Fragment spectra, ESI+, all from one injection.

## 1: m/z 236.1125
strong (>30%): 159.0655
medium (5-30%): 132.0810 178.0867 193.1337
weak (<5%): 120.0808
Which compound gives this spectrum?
[M+NH4]+ of C9H14O6, probably triacetin, CC(=O)OCC(COC(C)=O)OC(C)=O. A better scan would help confirm this. Confidence 0.81. It comes off at 4.0 min.
Chance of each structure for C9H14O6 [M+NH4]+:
triacetin, CC(=O)OCC(COC(C)=O)OC(C)=O 0.81
1,1-diacetyloxypropan-2-yl acetate, CC(=O)OC(C)C(OC(C)=O)OC(C)=O 0.04
something else 0.15

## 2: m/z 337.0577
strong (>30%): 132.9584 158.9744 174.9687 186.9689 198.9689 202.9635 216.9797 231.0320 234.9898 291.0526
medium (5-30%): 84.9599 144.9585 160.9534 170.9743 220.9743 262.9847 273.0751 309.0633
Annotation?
Reads as inorganic or metal-containing ion. Confidence 0.80. It comes off at 4.0 min.

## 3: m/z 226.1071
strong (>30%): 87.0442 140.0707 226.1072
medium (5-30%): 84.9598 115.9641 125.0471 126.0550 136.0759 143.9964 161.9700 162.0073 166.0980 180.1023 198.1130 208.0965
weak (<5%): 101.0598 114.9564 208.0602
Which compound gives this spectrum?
Mass differences fit H2O to 208.0965, CH2O2 to 180.1023. Likely formula C11H15NO4 ([M+H]+, ion C11H16NO4+). Confidence 0.86. It comes off at 4.0 min.

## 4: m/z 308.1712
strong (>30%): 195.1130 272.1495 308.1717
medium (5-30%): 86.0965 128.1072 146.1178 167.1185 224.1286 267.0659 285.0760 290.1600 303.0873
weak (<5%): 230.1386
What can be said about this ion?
Mass differences fit H2O to 290.1600, 2 H2O to 272.1495, C6H10O5 to 146.1178. Likely formula C13H25NO7 ([M+H]+, ion C13H26NO7+). It comes off at 4.0 min.

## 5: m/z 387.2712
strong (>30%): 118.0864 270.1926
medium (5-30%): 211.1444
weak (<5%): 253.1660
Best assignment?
Best ion formula, uncertain: C17H35N6O4+. Confidence 0.64. It comes off at 4.1 min.

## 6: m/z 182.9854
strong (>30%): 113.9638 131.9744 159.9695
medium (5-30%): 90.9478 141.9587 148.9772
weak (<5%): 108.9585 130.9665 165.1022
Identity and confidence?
Likely iron adduct ion: FeC5H7N2O2+. Confidence 0.91. It comes off at 4.1 min.

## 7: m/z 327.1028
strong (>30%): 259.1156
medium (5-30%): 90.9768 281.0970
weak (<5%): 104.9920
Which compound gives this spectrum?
Mass differences fit CH2O2 to 281.0970. Best ion formula, uncertain: C17H20NaO3S+. Another ion of the same compound would help confirm this. Confidence 0.69. It comes off at 4.1 min.

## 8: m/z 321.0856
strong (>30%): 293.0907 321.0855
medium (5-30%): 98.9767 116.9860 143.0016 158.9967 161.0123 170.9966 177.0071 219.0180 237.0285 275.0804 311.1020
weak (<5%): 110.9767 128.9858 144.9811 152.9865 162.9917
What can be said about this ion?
Reads as metal adduct ion. Confidence 0.86. It comes off at 4.1 min.

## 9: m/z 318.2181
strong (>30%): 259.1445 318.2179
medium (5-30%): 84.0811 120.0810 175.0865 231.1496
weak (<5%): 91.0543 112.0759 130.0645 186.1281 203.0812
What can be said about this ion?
Mass differences fit C3H9N to 259.1445. Low-mass fragments fit 120.0810 C8H10N+, 91.0543 C7H7+, 84.0811 C5H10N+. Tentative formulas, best first: C18H28N3O2+, score 0.89. Top candidate: [M+H]+ of C18H27N3O2. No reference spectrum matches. It comes off at 4.1 min.

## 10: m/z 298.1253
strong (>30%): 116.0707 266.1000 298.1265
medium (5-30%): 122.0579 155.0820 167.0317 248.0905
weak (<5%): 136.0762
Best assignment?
Mass differences fit CH4O to 266.1000. Best ion formula, uncertain: C12H21NNaO6+. Confidence 0.52. It comes off at 4.1 min.

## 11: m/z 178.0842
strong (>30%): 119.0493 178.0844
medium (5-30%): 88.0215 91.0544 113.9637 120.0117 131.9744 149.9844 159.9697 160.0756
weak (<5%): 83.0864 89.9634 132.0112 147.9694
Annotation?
Composition C8H13NNaO2+; not identified further. Another ion of the same compound would help confirm this. It comes off at 4.1 min.

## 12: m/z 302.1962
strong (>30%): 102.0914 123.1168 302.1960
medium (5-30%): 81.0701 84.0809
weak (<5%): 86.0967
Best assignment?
[M+H]+ of C15H27NO5; best candidate, uncertain: CC1(C)CC(OC(=O)CCC(=O)O)CC(C)(C)N1CCO. Confidence 0.55. It comes off at 4.2 min.
Chance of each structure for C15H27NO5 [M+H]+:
CC1(C)CC(OC(=O)CCC(=O)O)CC(C)(C)N1CCO 0.55
CC1(C)CC(O)CC(C)(C)N1CCOC(=O)CCC(=O)O 0.07
CCON1C(C)(C)CC(OC(=O)CCC(=O)O)CC1(C)C 0.03
something else 0.35

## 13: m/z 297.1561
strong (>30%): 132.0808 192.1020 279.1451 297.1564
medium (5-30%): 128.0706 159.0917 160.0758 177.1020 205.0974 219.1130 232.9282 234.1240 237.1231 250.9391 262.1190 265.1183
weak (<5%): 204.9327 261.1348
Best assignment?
Mass differences fit H2O to 279.1451, H2O + NH3 to 262.1190. Low-mass fragments fit 159.0917 C10H11N2+, 132.0808 C9H10N+, 128.0706 C6H10NO2+. Tentative formulas, best first: C13H21N4O4+, score 0.88. Top candidate: [M+H]+ of C13H20N4O4. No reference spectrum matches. It comes off at 4.2 min.

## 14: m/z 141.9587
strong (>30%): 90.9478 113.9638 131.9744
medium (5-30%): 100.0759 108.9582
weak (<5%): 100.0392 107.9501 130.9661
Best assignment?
Reads as inorganic or metal-containing ion. Confidence 0.80. It comes off at 4.3 min.

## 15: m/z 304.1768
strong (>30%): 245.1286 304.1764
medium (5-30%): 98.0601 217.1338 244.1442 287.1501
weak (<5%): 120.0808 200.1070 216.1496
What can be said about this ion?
Mass differences fit NH3 to 287.1501. [M+H]+ of C15H21N5O2; probably N=C(N)NCCCC1NC(=O)C(Cc2ccccc2)NC1=O or a near isomer. Confidence 0.75. It comes off at 4.3 min.
Chance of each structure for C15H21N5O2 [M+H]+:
N=C(N)NCCCC1NC(=O)C(Cc2ccccc2)NC1=O 0.75
something else 0.25

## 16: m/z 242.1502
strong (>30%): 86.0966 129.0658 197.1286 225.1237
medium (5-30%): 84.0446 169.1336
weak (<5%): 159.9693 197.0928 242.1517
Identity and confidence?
Mass differences fit NH3 to 225.1237, CH3NO to 197.1286. [M+H]+ of C11H19N3O3; a weak lead is CC(C)CC1NC(=O)C(CCC(N)=O)NC1=O or something close to it. Likely class: Carboxylic acids and derivatives. Confidence 0.63. It comes off at 4.3 min.
Chance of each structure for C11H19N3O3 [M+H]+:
CC(C)CC1NC(=O)C(CCC(N)=O)NC1=O 0.63
3-(5-butan-2-yl-3,6-dioxopiperazin-2-yl)propanamide, CCC(C)C1NC(=O)C(CCC(N)=O)NC1=O (in silico) 0.03
something else 0.34

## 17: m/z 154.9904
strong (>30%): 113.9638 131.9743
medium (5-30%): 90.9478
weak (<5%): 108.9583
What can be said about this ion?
Reads as inorganic or metal-containing ion. Confidence 0.80. It comes off at 4.3 min.

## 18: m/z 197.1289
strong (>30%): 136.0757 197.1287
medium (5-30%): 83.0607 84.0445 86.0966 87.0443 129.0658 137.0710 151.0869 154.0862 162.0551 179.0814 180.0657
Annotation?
Best ion formula, uncertain: C10H17N2O2+. Confidence 0.83. It comes off at 4.3 min.
Chance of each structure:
4-amino-5-(cyclopentylamino)-5-oxopentanoic acid, NC(CCC(=O)O)C(=O)NC1CCCC1 as [M+H-H2O]+ 0.07
Fasoracetam, O=C1CCC(C(=O)N2CCCCC2)N1 as [M+H]+ 0.05
something else 0.88

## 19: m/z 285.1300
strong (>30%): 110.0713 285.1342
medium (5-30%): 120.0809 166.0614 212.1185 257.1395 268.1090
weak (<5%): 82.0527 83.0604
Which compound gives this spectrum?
Low-mass fragments fit 110.0713 C5H8N3+, 83.0604 C4H7N2+. No confident formula. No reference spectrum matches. It comes off at 4.3 min.

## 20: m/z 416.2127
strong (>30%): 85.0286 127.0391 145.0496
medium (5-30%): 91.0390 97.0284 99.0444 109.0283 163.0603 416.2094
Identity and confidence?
[M+NH4]+ of C16H30O11; a weak lead is CCCCOC1OC(CO)C(OC2OC(CO)C(O)C(O)C2O)C(O)C1O or something close to it. Confidence 0.52. It comes off at 4.4 min.
Chance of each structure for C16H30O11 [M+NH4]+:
CCCCOC1OC(CO)C(OC2OC(CO)C(O)C(O)C2O)C(O)C1O 0.34
something else 0.66

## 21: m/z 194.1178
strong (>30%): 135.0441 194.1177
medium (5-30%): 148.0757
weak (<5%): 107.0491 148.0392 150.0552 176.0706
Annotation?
Mass differences fit C2H6O to 148.0757, C3H9N to 135.0441. [M]+ of C11H16NO2; a weak lead is (4-carboxyphenyl)methyl-trimethylazanium, C[N+](C)(C)Cc1ccc(C(=O)O)cc1 or something close to it. Confidence 0.51. It comes off at 4.4 min.
Chance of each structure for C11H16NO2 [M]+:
(4-carboxyphenyl)methyl-trimethylazanium, C[N+](C)(C)Cc1ccc(C(=O)O)cc1 0.33
(3-carboxyphenyl)methyl-trimethylazanium, C[N+](C)(C)Cc1cccc(C(=O)O)c1 0.06
something else 0.61

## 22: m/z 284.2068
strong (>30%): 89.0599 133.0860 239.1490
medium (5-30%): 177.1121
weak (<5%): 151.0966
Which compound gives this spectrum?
Mass differences fit C2H7N to 239.1490. [M+NH4]+ of C12H26O6; best candidate, uncertain: 3,6,9,12,15-Pentaoxaheptadecan-1-ol, CCOCCOCCOCCOCCOCCO. Likely class: Organooxygen compounds. Confidence 0.55. It comes off at 4.4 min.
Chance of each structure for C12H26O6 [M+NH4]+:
3,6,9,12,15-Pentaoxaheptadecan-1-ol, CCOCCOCCOCCOCCOCCO 0.55
something else 0.45

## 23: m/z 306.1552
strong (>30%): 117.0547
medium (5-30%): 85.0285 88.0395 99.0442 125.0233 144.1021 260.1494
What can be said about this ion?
Mass differences fit CH2O2 to 260.1494, C6H10O5 to 144.1021. Composition C13H24NO7+; not identified further. A better scan would help confirm this. Confidence 0.92. It comes off at 4.5 min.

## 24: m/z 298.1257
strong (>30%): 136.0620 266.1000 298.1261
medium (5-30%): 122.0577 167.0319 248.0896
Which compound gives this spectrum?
Mass differences fit CH4O to 266.1000. Low-mass fragments fit 136.0620 C5H6N5+. No confident formula. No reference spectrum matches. It comes off at 4.5 min.

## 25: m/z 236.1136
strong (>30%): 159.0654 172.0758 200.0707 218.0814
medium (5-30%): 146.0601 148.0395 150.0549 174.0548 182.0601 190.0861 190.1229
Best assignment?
Composition C9H18NO6+; not identified further. A better scan would help confirm this. It comes off at 4.5 min.

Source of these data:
Organism or sample type: Fusarium culmorum
MS platform: Q-Exactive
Preparation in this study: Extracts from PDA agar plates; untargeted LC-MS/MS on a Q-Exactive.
Treatment: monoculture
Medium: PDA agar
Dataset: Fusarium - Serratia Interaction
